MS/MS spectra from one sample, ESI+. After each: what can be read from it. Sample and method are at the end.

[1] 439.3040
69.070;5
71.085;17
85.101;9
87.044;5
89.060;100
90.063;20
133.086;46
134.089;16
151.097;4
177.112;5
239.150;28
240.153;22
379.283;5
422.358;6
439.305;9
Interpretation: Best ion formula, uncertain: C23H44NaO6+. Retention time: 10.9 min.
Fragment ions: 69.070 = C5H9+; 71.085 = C5H11+; 85.101 = C6H13+; 87.044 = C4H7O2+; 151.097 = C6H15O4+; 239.150 = C10H23O6+; 379.283 = C21H40NaO4+; 439.305 = C23H44NaO6+ precursor

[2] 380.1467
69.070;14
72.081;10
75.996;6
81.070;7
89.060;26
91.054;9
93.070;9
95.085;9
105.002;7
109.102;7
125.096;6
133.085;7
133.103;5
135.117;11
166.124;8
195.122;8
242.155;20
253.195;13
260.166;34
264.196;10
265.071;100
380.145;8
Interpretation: Low-mass fragments fit 135.117 C10H15+, 125.096 C8H13O+, 109.102 C8H13+, 95.085 C7H11+, 93.070 C7H9+, 91.054 C7H7+, 89.060 C4H9O2+, 81.070 C6H9+, 72.081 C4H10N+, 69.070 C5H9+. Commonly read as 89.060 (polyethylene glycol unit), though other structures fit. No formula scored well. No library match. Retention time: 10.0 min.

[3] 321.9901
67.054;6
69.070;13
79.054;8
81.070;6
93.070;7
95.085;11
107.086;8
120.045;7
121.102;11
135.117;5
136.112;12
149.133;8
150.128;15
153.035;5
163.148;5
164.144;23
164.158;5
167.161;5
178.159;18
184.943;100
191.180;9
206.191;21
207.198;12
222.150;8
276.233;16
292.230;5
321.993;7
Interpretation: Low-mass fragments fit 121.102 C9H13+, 107.086 C8H11+, 95.085 C7H11+, 93.070 C7H9+, 81.070 C6H9+, 79.054 C6H7+, 69.070 C5H9+, 67.054 C5H7+. No formula scored well. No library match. Retention time: 10.1 min.

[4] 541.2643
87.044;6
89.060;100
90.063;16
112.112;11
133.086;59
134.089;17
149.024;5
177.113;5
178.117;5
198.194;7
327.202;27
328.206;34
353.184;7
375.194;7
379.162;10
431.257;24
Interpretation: Tentatively undecaethylene glycol, OCCOCCOCCOCCOCCOCCOCCOCCOCCOCCOCCO (C22H46O12, [M+K]+). Retention time: 10.2 min.
Possible structures for C22H46O12 [M+K]+ (probability): undecaethylene glycol, OCCOCCOCCOCCOCCOCCOCCOCCOCCOCCOCCO, p=0.68; other, p=0.32
Fragment ions: 87.044 = C4H7O2+; 89.060 = C4H9O2+; 133.086 = C6H13O3+; 149.024 = C8H5O3+; 177.113 = C8H17O4+; 327.202 = C14H31O8+; 375.194 = C20H32KO4+

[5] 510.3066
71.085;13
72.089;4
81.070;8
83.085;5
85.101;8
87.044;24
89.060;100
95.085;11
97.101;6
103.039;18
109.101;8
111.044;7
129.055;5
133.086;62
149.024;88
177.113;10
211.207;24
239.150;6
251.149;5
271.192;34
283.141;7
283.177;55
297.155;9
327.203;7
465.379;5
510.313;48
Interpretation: Formula candidates: C27H44NO8+ 0.83. Under C27H44NO8+: fragments: 297.155 C12H25O8+, 251.149 C11H23O6+, 239.150 C10H23O6+, 211.207 C14H27O+, 149.024 C8H5O3+, 129.055 C6H9O3+, 111.044 C6H7O2+, 109.101 C8H13+, 103.039 C4H7O3+, 97.101 C7H13+, 95.085 C7H11+, 87.044 C4H7O2+, 85.101 C6H13+, 83.085 C6H11+, 81.070 C6H9+, 71.085 C5H11+. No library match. Retention time: 10.9 min.

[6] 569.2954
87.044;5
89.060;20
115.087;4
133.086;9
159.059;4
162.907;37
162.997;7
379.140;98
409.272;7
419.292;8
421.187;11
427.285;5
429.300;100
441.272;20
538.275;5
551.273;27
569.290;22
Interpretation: Low-mass fragments fit 133.086 C6H13O3+, 89.060 C4H9O2+. Commonly read as 89.060 (polyethylene glycol unit), though other structures fit. No formula scored well. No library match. Retention time: 10.5 min.

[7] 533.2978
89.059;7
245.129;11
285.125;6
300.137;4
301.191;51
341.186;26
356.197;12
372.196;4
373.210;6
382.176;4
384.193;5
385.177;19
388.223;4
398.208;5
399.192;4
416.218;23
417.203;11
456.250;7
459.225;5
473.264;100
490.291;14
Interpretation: Mass differences fit HNCO to 490.291. Low-mass fragments fit 89.059 C4H9O2+. Formula candidates: C27H41N4O7+ 0.21. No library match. Retention time: 10.2 min.

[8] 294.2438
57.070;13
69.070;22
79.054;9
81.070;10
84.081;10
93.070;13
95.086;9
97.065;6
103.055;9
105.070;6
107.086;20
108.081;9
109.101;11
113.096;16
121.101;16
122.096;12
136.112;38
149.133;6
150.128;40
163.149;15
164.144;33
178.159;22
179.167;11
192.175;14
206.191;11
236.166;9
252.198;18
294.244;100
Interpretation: C18H32NO2+; most likely C18H31NO2 as [M+H]+. No structure assigned. Likely class: Carboxylic acids and derivatives. Retention time: 10.4 min.
Fragment ions: 57.070 = C4H9+; 69.070 = C5H9+; 79.054 = C6H7+; 81.070 = C6H9+; 84.081 = C5H10N+; 93.070 = C7H9+; 95.086 = C7H11+; 97.065 = C6H9O+; 103.055 = C8H7+; 105.070 = C8H9+; 107.086 = C8H11+; 108.081 = C7H10N+; 109.101 = C8H13+; 113.096 = C7H13O+; 121.101 = C9H13+; 122.096 = C8H12N+; 136.112 = C9H14N+; 149.133 = C11H17+; 150.128 = C10H16N+; 163.149 = C12H19+; 164.144 = C11H18N+; 178.159 = C12H20N+; 192.175 = C13H22N+; 206.191 = C14H24N+; 294.244 = C18H32NO2+ precursor

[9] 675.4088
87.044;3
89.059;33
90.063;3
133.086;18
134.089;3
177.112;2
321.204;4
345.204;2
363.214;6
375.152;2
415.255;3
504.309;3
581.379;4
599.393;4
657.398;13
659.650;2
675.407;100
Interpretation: C36H60NaO10+; most likely C36H60O10 as [M+Na]+. No structure assigned. Retention time: 10.4 min.
Possible structures for C36H60O10 [M+Na]+ (probability): Fumihopaside A, CC(O)(C(=O)O)C1CCC2(C)C1CCC1(C)C2CCC2C3(C)CCC(O)C(C)(COC4OC(CO)C(O)C(O)C4O)C3CCC21C, p=0.12; CC(C)(O)C1CCC(C)(C2C(O)CC3(C)C4CC(O)C5C(C)(C)C(OC6OC(CO)C(O)C(O)C6O)CCC56CC46CCC23C)O1, p=0.06; other, p=0.82
Fragment ions: 87.044 = C4H7O2+; 321.204 = C17H30NaO4+; 345.204 = C19H30NaO4+; 363.214 = C19H32NaO5+; 415.255 = C18H39O10+; 657.398 = C36H58NaO9+; 675.407 = C36H60NaO10+ precursor

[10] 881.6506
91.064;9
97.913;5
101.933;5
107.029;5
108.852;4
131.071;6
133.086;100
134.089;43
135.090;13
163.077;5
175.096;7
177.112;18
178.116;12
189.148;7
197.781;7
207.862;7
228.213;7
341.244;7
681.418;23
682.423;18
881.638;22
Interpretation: Best ion formula, uncertain: C42H93N2O16+. This ion alone may not settle the call. Retention time: 11.0 min.
Fragment ions: 131.071 = C6H11O3+; 133.086 = C6H13O3+; 175.096 = C8H15O4+; 177.112 = C8H17O4+; 189.148 = C10H21O3+; 341.244 = C18H33N2O4+

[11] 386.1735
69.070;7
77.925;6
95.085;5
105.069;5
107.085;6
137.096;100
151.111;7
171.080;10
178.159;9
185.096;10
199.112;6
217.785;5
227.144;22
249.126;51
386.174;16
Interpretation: C23H25NNaO3+; most likely C23H25NO3 as [M+Na]+. No structure assigned. This ion alone may not settle the call. Retention time: 10.0 min.
Fragment ions: 69.070 = C5H9+; 95.085 = C7H11+; 105.069 = C8H9+; 107.085 = C8H11+; 137.096 = C9H13O+; 151.111 = C10H15O+; 171.080 = C12H11O+; 178.159 = C12H20N+; 185.096 = C13H13O+; 199.112 = C14H15O+; 227.144 = C16H19O+; 249.126 = C16H18NaO+; 386.174 = C23H25NNaO3+ precursor

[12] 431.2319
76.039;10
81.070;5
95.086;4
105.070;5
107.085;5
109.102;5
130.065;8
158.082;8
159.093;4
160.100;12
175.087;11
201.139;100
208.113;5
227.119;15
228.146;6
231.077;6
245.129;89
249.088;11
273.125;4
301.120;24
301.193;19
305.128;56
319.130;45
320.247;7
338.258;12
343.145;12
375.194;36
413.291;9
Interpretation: Low-mass fragments fit 158.082 C7H12NO3+, 130.065 C9H8N+, 109.102 C8H13+, 107.085 C8H11+, 81.070 C6H9+, 76.039 C2H6NO2+. No formula scored well. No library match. Retention time: 10.4 min.

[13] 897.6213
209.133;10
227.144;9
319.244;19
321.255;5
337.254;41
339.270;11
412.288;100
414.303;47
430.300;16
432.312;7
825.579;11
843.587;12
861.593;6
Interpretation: C52H85N2O10+; most likely C52H84N2O10 as [M+H]+. No structure assigned. Retention time: 10.2 min.
Possible structures for C52H84N2O10 [M+H]+ (probability): CC(CCC(=O)NCC(=O)O)C1CCC2C3C(O)CC4CC(OC(=O)CNC(=O)CCC(C)C5CCC6C7C(O)CC8CC(O)CCC8(C)C7CC(O)C56C)CCC4(C)C3CCC12C (in silico), p=0.13; CC(CCC(=O)NCC(=O)OC1CCC2(C)C(C1)CC(O)C1C2CC(O)C2(C)C(C(C)CCC(=O)NCC(=O)O)CCC12)C1CCC2C3CCC4CC(O)CCC4(C)C3CC(O)C12C (in silico), p=0.05; other, p=0.82
Fragment ions: 209.133 = C16H17+; 227.144 = C16H19O+; 321.255 = C19H33N2O2+; 337.254 = C24H33O+; 339.270 = C24H35O+; 412.288 = C29H36N2+•; 414.303 = C29H38N2+•; 430.300 = C29H38N2O+•; 432.312 = C26H42NO4+; 825.579 = C52H77N2O6+; 843.587 = C52H79N2O7+

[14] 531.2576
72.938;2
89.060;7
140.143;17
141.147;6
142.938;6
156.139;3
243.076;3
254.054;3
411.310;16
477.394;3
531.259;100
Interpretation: Low-mass fragments fit 140.143 C9H18N+, 89.060 C4H9O2+. Commonly read as 89.060 (polyethylene glycol unit), though other structures fit. No formula scored well. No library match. Retention time: 10.1 min.

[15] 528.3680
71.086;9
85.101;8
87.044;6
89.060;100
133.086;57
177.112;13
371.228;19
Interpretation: Low-mass fragments fit 133.086 C6H13O3+, 89.060 C4H9O2+, 87.044 C4H7O2+, 85.101 C6H13+, 71.086 C5H11+. Commonly read as 133.086 (polyethylene glycol unit), 89.060 (polyethylene glycol unit), though other structures fit. No formula scored well. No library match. Retention time: 10.2 min.

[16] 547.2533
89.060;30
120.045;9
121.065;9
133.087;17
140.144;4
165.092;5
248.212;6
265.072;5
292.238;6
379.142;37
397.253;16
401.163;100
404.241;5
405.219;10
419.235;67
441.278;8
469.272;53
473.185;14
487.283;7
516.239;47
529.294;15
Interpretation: Low-mass fragments fit 121.065 C8H9O+, 89.060 C4H9O2+. Commonly read as 89.060 (polyethylene glycol unit), though other structures fit. No formula scored well. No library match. Retention time: 10.6 min.

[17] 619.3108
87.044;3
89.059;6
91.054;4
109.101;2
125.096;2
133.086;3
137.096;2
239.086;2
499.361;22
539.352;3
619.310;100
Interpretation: Mass differences fit SO3 to 539.352. Low-mass fragments fit 137.096 C9H13O+, 125.096 C8H13O+, 109.101 C8H13+, 91.054 C7H7+, 89.059 C4H9O2+, 87.044 C4H7O2+. Commonly read as 91.054 (benzyl or tropylium), 89.059 (polyethylene glycol unit), though other structures fit. No formula scored well. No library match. Retention time: 10.5 min.

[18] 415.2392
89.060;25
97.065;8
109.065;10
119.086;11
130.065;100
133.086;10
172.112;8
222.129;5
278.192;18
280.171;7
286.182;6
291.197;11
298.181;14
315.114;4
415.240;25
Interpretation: Best ion formula, uncertain: C27H31N2O2+. Retention time: 11.0 min.
Fragment ions: 97.065 = C6H9O+; 109.065 = C7H9O+; 119.086 = C9H11+; 130.065 = C9H8N+; 172.112 = C12H14N+; 222.129 = C16H16N+; 278.192 = C20H24N+; 298.181 = C19H24NO2+; 315.114 = C20H15N2O2+; 415.240 = C27H31N2O2+ precursor

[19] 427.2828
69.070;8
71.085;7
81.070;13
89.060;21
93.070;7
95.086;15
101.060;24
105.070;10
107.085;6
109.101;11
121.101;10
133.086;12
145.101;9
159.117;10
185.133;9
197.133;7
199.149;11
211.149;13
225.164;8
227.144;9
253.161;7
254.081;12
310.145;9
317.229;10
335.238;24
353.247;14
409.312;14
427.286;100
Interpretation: Low-mass fragments fit 159.117 C12H15+, 145.101 C11H13+, 133.086 C6H13O3+, 121.101 C9H13+, 109.101 C8H13+, 107.085 C8H11+, 105.070 C8H9+, 101.060 C5H9O2+, 95.086 C7H11+, 93.070 C7H9+, 89.060 C4H9O2+, 81.070 C6H9+, 71.085 C5H11+, 69.070 C5H9+. Commonly read as 133.086 (polyethylene glycol unit), 89.060 (polyethylene glycol unit), though other structures fit. No formula scored well. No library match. Retention time: 10.1 min.

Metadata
Organism or sample type: Burkholderia
MS platform: Orbitrap ID-X
Medium: 2S4G
Method: Orbitrap ID-X LC-MS/MS
Extract: butanol
Data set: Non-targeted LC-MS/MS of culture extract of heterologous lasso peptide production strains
